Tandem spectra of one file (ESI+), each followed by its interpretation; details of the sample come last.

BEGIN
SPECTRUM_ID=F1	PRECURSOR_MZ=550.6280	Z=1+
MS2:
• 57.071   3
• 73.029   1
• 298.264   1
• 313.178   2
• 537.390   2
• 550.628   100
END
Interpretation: Best ion formula, uncertain: C38H80N+. tR 12.2 min.

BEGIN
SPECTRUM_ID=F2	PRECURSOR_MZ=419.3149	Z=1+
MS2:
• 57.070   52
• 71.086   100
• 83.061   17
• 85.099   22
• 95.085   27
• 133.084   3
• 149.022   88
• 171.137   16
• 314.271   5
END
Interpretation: Likely Diisononyl phthalate, CC(C)CCCCCCOC(=O)c1ccccc1C(=O)OCCCCCCC(C)C or a close isomer (C26H42O4, [M+H]+). A better scan would help confirm this. tR 12.2 min.
Peak assignments: 57.070 = C4H9+; 71.086 = C5H11+; 95.085 = C7H11+
Structure candidates for C26H42O4 [M+H]+, most likely first: 31% Diisononyl phthalate, CC(C)CCCCCCOC(=O)c1ccccc1C(=O)OCCCCCCC(C)C; 4% Dinonyl phthalate, CCCCCCCCCOC(=O)c1ccccc1C(=O)OCCCCCCCCC; 4% Bis(3,5,5-trimethylhexyl) phthalate, CC(CCOC(=O)c1ccccc1C(=O)OCCC(C)CC(C)(C)C)CC(C)(C)C; 4% Octyl decyl phthalate, CCCCCCCCCCOC(=O)c1ccccc1C(=O)OCCCCCCCC; 57% other

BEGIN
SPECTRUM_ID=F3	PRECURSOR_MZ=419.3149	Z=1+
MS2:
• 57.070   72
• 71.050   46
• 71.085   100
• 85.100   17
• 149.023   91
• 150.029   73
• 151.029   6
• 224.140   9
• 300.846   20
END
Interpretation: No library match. Formula: undetermined. By mass alone: 150.029 C6H4N3O2+, 85.100 C6H13+, 71.085 C5H11+, 57.070 C4H9+. tR 12.2 min.

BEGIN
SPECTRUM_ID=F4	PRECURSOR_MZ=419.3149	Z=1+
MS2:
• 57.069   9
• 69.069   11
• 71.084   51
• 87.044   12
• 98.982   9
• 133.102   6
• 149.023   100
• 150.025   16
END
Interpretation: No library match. Formula: undetermined. By mass alone: 133.102 C10H13+, 87.044 C4H7O2+, 69.069 C5H9+. tR 12.2 min.

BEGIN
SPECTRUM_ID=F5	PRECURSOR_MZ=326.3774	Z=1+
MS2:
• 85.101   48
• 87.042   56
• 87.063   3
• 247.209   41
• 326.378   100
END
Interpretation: Best ion formula, uncertain: C22H48N+. A better scan would help confirm this. tR 12.2 min.

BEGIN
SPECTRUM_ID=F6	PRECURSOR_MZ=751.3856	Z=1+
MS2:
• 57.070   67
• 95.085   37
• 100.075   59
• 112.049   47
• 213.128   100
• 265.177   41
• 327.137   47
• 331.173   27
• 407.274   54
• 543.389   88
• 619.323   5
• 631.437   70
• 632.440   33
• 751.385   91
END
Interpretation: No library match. Formula: undetermined. By mass alone: 95.085 C7H11+, 57.070 C4H9+. tR 12.2 min.

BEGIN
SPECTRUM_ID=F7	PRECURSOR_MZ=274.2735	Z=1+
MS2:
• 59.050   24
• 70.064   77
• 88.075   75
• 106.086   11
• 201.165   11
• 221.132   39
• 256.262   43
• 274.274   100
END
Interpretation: C16H36NO2+; most likely C16H35NO2 as [M+H]+. No structure assigned. tR 12.2 min.
Peak assignments: 59.050 = C3H7O+; 88.075 = C4H10NO+; 106.086 = C4H12NO2+; 256.262 = C16H34NO+ (loss of H2O); 274.274 = C16H36NO2+ precursor
Structure candidates, most likely first: 30% Lauryldiethanolamine, CCCCCCCCCCCCN(CCO)CCO as [M+H]+; 12% Palmitic acid, CCCCCCCCCCCCCCCC(=O)O as [M+NH4]+; 58% other

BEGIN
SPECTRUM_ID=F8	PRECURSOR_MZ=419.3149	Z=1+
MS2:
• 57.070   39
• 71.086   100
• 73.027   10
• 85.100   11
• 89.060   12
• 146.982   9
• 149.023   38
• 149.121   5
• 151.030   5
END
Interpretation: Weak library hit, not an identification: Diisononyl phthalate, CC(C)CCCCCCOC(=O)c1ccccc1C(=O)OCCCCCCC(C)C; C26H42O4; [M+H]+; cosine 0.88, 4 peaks. Formula candidates: C26H43O4+, score 0.86. Under C26H43O4+: peaks explained: 149.023 C8H5O3+, 85.100 C6H13+, 71.086 C5H11+, 57.070 C4H9+. tR 12.3 min.

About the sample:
Instrument: 6545 Q-TOF LC/MS
Run type: blank
Method: Agilent 6545 Q-TOF LC/MS
Dataset: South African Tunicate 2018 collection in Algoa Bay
